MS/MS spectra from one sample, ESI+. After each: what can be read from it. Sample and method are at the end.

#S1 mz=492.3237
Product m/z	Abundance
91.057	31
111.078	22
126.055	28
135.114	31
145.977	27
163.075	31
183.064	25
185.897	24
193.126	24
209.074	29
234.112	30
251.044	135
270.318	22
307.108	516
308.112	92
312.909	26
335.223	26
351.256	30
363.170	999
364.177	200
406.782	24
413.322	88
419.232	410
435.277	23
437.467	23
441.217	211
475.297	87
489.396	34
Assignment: Tentatively bis(2,4-ditert-butylphenyl) hydrogen phosphate, CC(C)(C)c1ccc(OP(=O)(O)Oc2ccc(C(C)(C)C)cc2C(C)(C)C)c(C(C)(C)C)c1 (C28H43O4P, [M+NH4]+). Class: Organic phosphoric acids and derivatives. (p = 0.61). RT 9.4 min.
Fragment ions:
m/z 251.044 C12H12O4P+
m/z 307.108 C16H20O4P+ loss of C12H27N
m/z 363.170 C20H28O4P+ loss of C8H19N
m/z 364.177 C20H29O4P+•
m/z 419.232 C24H36O4P+ loss of C4H11N
m/z 475.297 C28H44O4P+ loss of NH3
Candidates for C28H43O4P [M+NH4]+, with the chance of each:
bis(2,4-ditert-butylphenyl) hydrogen phosphate, CC(C)(C)c1ccc(OP(=O)(O)Oc2ccc(C(C)(C)C)cc2C(C)(C)C)c(C(C)(C)C)c1: 61%
bis(2,6-ditert-butylphenyl) hydrogen phosphate, CC(C)(C)c1cccc(C(C)(C)C)c1OP(=O)(O)Oc1c(C(C)(C)C)cccc1C(C)(C)C: 4%
bis(3,5-ditert-butylphenyl) hydrogen phosphate, CC(C)(C)c1cc(OP(=O)(O)Oc2cc(C(C)(C)C)cc(C(C)(C)C)c2)cc(C(C)(C)C)c1: 3%
something else: 32%

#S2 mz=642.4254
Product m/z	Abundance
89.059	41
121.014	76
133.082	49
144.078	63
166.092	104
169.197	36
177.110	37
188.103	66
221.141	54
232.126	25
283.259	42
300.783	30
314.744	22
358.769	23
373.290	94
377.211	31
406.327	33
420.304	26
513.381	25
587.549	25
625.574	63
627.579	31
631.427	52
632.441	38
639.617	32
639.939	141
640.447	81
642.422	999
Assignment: Losses from the precursor: C5H7NO3 to 513.381. Low-mass fragments fit 89.059 C4H9O2+. Often a marker: 89.059 (polyethylene glycol unit); isomers are possible. RT 9.7 min.

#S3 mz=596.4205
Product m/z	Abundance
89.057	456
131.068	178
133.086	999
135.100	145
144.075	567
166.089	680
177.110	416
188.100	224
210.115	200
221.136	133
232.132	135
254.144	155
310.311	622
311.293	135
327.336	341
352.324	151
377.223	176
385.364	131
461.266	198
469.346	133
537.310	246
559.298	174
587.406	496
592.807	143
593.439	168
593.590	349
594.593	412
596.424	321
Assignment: Low-mass fragments fit 144.075 C5H10N3O2+, 135.100 C6H15O3+, 133.086 C6H13O3+. Often a marker: 133.086 (polyethylene glycol unit); isomers are possible. RT 9.8 min.

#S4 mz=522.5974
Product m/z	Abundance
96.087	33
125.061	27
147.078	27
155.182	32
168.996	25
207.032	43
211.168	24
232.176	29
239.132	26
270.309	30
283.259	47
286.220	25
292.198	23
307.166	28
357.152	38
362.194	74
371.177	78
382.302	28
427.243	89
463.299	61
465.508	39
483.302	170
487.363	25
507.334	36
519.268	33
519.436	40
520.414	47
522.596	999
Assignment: Best ion formula, uncertain: C36H76N+. RT 10.0 min.

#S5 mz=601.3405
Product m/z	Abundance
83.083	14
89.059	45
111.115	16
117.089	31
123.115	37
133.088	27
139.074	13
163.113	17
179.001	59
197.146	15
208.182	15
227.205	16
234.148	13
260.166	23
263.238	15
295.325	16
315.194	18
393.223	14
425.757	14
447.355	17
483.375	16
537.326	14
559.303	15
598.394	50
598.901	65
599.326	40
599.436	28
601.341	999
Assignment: Losses from the precursor: CH2O2 + H2O to 537.326. Low-mass fragments fit 89.059 C4H9O2+. Often a marker: 89.059 (polyethylene glycol unit); isomers are possible. RT 10.3 min.

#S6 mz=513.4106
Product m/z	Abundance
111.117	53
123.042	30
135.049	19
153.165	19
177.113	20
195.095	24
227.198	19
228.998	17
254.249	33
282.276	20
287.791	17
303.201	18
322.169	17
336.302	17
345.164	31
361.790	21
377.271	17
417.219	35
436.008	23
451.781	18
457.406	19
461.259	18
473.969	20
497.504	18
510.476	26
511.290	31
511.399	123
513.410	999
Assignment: Low-mass fragments fit 111.117 C8H15+. RT 10.4 min.

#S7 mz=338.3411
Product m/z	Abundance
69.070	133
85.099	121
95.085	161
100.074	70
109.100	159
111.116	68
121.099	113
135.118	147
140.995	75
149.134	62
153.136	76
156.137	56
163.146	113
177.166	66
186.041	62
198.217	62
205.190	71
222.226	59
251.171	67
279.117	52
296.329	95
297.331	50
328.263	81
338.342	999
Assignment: Best ion formula, uncertain: C22H44NO+. RT 10.5 min.

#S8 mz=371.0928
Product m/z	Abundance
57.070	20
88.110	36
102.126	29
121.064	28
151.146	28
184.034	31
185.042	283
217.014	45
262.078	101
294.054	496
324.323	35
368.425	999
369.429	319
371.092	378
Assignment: Best ion formula, uncertain: C24H19S2+. Some main peaks are unassigned, so the spectrum may be mixed. RT 10.9 min.

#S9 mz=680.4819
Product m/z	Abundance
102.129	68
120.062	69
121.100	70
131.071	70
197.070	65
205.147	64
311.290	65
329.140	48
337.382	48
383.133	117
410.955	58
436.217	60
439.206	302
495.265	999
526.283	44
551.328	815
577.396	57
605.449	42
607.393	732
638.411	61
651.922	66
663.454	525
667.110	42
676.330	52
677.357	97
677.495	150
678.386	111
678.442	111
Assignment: Likely Tris(2,4-di-tert-butylphenyl)phosphate, CC(C)(C)c1ccc(OP(=O)(Oc2ccc(C(C)(C)C)cc2C(C)(C)C)Oc2ccc(C(C)(C)C)cc2C(C)(C)C)c(C(C)(C)C)c1 (C42H63O4P, [M+NH4]+). (p = 0.79). RT 11.4 min.
Fragment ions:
m/z 121.100 C9H13+
m/z 337.382 C24H49+
m/z 495.265 C30H40O4P+ loss of C12H27N
m/z 551.328 C34H48O4P+ loss of C8H19N
m/z 663.454 C42H64O4P+ loss of NH3
Candidates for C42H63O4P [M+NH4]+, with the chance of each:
Tris(2,4-di-tert-butylphenyl)phosphate, CC(C)(C)c1ccc(OP(=O)(Oc2ccc(C(C)(C)C)cc2C(C)(C)C)Oc2ccc(C(C)(C)C)cc2C(C)(C)C)c(C(C)(C)C)c1: 79%
something else: 21%

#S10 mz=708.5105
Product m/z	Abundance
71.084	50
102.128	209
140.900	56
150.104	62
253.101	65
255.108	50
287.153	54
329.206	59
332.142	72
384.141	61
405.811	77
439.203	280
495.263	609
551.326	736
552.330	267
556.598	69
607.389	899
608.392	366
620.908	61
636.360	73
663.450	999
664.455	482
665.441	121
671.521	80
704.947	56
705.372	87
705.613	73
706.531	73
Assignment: Losses from the precursor: C2H7N to 663.450. Low-mass fragments fit 102.128 C6H16N+. RT 11.8 min.

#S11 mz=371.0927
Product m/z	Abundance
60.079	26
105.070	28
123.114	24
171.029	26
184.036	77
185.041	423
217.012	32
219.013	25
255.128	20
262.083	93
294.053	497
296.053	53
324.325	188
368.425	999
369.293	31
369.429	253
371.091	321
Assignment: Best ion formula, uncertain: C24H19S2+. Some main peaks are unassigned, so the spectrum may be mixed. RT 12.3 min.

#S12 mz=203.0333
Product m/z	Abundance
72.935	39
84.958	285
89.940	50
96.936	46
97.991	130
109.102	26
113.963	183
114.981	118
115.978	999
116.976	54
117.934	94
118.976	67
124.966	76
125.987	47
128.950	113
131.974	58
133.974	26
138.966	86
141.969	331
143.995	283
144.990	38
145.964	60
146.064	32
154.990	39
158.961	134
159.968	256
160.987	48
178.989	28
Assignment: Reads as inorganic or metal-containing ion. (p = 0.80). RT 13.1 min.

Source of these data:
Organism or sample type: Pseudomonas aeruginosa
Acquired on: impact
Preparation in this study: Cultures extracted with 1:1 ethyl acetate/methanol, dried, resuspended in methanol with glycocholic acid, diluted 10-fold. Bruker Maxis II qTOF, Agilent UPLC, Kinetex C18, 9 min water-acetonitrile gradient with 0.1% formic acid, positive mode data-dependent MS/MS.
Study design: Pseudomonas aeruginosa PAO1 was grown statically for 72 h in synthetic cystic fibrosis sputum medium (SCFM1) with or without 0.5% porcine gastric mucin. The study asks how mucin changes secondary metabolite production, including siderophores. Uninoculated medium controls and standard mixes were also run.
Sample: time: 72 h; medium: SCFM1; strain: PAO1
Project: Porcine Gastric Mucin Impacts Pseudomonas aeruginosa Chemotype
Accession: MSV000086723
